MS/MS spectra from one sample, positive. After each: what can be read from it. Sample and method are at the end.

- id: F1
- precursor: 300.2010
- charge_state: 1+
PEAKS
moz = 45.034 | i = 83 | ann = C2H5O+
moz = 46.037 | i = 14
moz = 84.080 | i = 7
moz = 89.060 | i = 100 | ann = C4H9O2+ (piece *CCOCCO)
moz = 90.061 | i = 15
moz = 107.086 | i = 4
moz = 133.085 | i = 55 | ann = C6H13O3+ (piece *CCOCCOCCO)
moz = 163.142 | i = 3
moz = 193.153 | i = 2
moz = 210.186 | i = 21
moz = 220.167 | i = 6
moz = 227.212 | i = 3
moz = 238.180 | i = 13
moz = 254.133 | i = 3
moz = 258.270 | i = 4
moz = 264.167 | i = 8
moz = 283.013 | i = 4
moz = 283.177 | i = 4 | ann = C12H27O7+ (loss of NH3)
-> [M+NH4]+ of C12H26O7, probably Hexaethylene glycol, OCCOCCOCCOCCOCCOCCO.
Possible structures for C12H26O7 [M+NH4]+ (probability): Hexaethylene glycol, OCCOCCOCCOCCOCCOCCO (0.88) | other (0.12)

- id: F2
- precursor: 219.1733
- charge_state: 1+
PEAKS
moz = 57.071 | i = 59 | ann = C4H9+
moz = 71.047 | i = 4
moz = 85.027 | i = 8
moz = 119.087 | i = 23
moz = 121.099 | i = 11
moz = 123.115 | i = 17 | ann = C9H15+ (loss of C6H8O)
moz = 145.106 | i = 17
moz = 175.151 | i = 8
moz = 176.081 | i = 16
moz = 177.127 | i = 11 | ann = C12H17O+ (loss of C3H6)
moz = 179.091 | i = 24
moz = 203.141 | i = 20 | ann = C14H19O+ (loss of CH4)
moz = 219.172 | i = 100 | ann = C15H23O+ (precursor)
-> Tentative composition C15H23O+.

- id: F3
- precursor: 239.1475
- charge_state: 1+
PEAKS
moz = 43.054 | i = 9 | ann = C3H7+
moz = 45.034 | i = 100 | ann = C2H5O+
moz = 67.054 | i = 8 | ann = C5H7+
moz = 71.047 | i = 4
moz = 83.049 | i = 6 | ann = C5H7O+
moz = 89.060 | i = 59 | ann = C4H9O2+
moz = 95.085 | i = 5 | ann = C7H11+
moz = 113.059 | i = 5 | ann = C6H9O2+
moz = 133.084 | i = 8 | ann = C6H13O3+
moz = 133.099 | i = 10
moz = 239.145 | i = 3
-> [M+H]+ of C10H22O6; best candidate, uncertain: pentaethylene glycol, OCCOCCOCCOCCOCCO. Likely class: Organooxygen compounds.
Possible structures for C10H22O6 [M+H]+ (probability): pentaethylene glycol, OCCOCCOCCOCCOCCO (0.64) | other (0.36)

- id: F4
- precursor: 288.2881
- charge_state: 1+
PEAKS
moz = 43.055 | i = 19 | ann = C3H7+
moz = 57.070 | i = 20 | ann = C4H9+
moz = 69.069 | i = 12 | ann = C5H9+
moz = 70.064 | i = 8 | ann = C4H8N+
moz = 73.026 | i = 8
moz = 88.075 | i = 17 | ann = C4H10NO+
moz = 95.086 | i = 18 | ann = C7H11+
moz = 102.052 | i = 10
moz = 106.086 | i = 34 | ann = C4H12NO2+
moz = 135.080 | i = 14
moz = 141.087 | i = 3
moz = 240.038 | i = 4
moz = 270.271 | i = 6
moz = 288.287 | i = 100 | ann = C17H38NO2+ (precursor)
-> Tentative composition C17H38NO2+.
Possible structures for C17H34O2 [M+NH4]+ (probability): Methyl hexadecanoate, CCCCCCCCCCCCCCCC(=O)OC (0.30) | FA 17:0, CCCCCCCCCCCCCCCCC(=O)O (0.10) | other (0.60)

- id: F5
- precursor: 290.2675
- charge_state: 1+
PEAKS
moz = 46.065 | i = 10 | ann = C2H8N+
moz = 58.066 | i = 5 | ann = C3H8N+
moz = 72.081 | i = 13 | ann = C4H10N+
moz = 88.076 | i = 15 | ann = C4H10NO+
moz = 95.084 | i = 11
moz = 122.080 | i = 19 | ann = C4H12NO3+
moz = 140.070 | i = 11
moz = 161.132 | i = 6
moz = 172.959 | i = 6
moz = 191.105 | i = 9
moz = 200.114 | i = 6
moz = 208.144 | i = 9
moz = 217.943 | i = 10
moz = 219.172 | i = 10
moz = 242.248 | i = 69 | ann = C15H32NO+ (loss of CH4O2)
moz = 254.224 | i = 6
moz = 272.256 | i = 16 | ann = C16H34NO2+ (loss of H2O)
moz = 290.270 | i = 100 | ann = C16H36NO3+ (precursor)
-> Tentative composition C16H36NO3+.

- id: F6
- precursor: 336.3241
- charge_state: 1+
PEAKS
moz = 41.039 | i = 48 | ann = C3H5+
moz = 43.018 | i = 50 | ann = C2H3O+
moz = 45.034 | i = 49 | ann = C2H5O+
moz = 69.034 | i = 30 | ann = C4H5O+
moz = 69.070 | i = 36 | ann = C5H9+
moz = 81.071 | i = 74 | ann = C6H9+
moz = 83.084 | i = 58 | ann = C6H11+
moz = 95.086 | i = 100 | ann = C7H11+
moz = 97.101 | i = 50 | ann = C7H13+
moz = 109.100 | i = 65 | ann = C8H13+
moz = 111.120 | i = 28
moz = 119.085 | i = 31 | ann = C9H11+
moz = 133.100 | i = 61 | ann = C10H13+
moz = 193.192 | i = 38
moz = 207.172 | i = 29 | ann = C14H23O+
moz = 245.221 | i = 40
moz = 319.297 | i = 30 | ann = C22H39O+ (loss of NH3)
moz = 336.328 | i = 34 | ann = C22H42NO+ (precursor)
-> Tentative composition C22H42NO+.

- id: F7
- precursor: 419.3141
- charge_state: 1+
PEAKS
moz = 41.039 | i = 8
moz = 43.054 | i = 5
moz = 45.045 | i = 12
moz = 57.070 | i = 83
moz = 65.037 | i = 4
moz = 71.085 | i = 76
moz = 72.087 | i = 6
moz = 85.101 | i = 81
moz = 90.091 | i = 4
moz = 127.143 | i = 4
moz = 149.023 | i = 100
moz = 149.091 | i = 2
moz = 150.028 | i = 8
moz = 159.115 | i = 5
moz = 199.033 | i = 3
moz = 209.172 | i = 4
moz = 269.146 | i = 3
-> Fragments with one fitting formula: 85.101 C6H13+, 71.085 C5H11+, 57.070 C4H9+, 43.054 C3H7+, 41.039 C3H5+. No confident formula. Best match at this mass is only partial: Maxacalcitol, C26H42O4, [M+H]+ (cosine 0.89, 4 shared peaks).

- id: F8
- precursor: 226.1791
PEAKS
moz = 43.055 | i = 32 | ann = C3H7+
moz = 55.055 | i = 41 | ann = C4H7+
moz = 57.070 | i = 33 | ann = C4H9+
moz = 67.054 | i = 59 | ann = C5H7+
moz = 72.081 | i = 27
moz = 81.069 | i = 100 | ann = C6H9+
moz = 83.087 | i = 44 | ann = C6H11+
moz = 93.066 | i = 23
moz = 95.085 | i = 21 | ann = C7H11+
moz = 97.060 | i = 17
moz = 107.084 | i = 33 | ann = C8H11+
moz = 119.083 | i = 22
moz = 121.102 | i = 40 | ann = C9H13+
moz = 127.072 | i = 26
moz = 131.086 | i = 79 | ann = C10H11+ (loss of C3H13NO2)
moz = 149.093 | i = 20
moz = 154.158 | i = 18 | ann = C10H20N+ (loss of C3H4O2)
moz = 181.162 | i = 18
-> Tentative composition C13H24NO2+.

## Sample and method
Source: Homo sapiens
MS platform: 6545 Q-TOF LC/MS
Dataset: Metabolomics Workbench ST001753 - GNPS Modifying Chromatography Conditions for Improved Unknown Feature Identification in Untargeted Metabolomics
